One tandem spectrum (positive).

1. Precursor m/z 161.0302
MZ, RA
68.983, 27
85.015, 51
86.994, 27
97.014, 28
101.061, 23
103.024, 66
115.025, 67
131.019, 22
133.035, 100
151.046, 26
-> Best ion formula, uncertain: C6H6N2NaO2+. Another ion of the same compound would help confirm this. Retention 0.3 min.

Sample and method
Organism or sample type: Mus musculus
Acquired on: maXis
Preparation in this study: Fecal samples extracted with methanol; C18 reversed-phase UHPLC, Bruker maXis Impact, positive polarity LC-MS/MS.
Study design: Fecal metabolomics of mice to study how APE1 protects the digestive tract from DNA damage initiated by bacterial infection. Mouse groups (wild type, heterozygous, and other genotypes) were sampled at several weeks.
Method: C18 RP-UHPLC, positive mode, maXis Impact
Material: feces
Extract: methanol
Data set: SEED Mouse Fecal
Keywords: mouse, fecal, SEED
Accession: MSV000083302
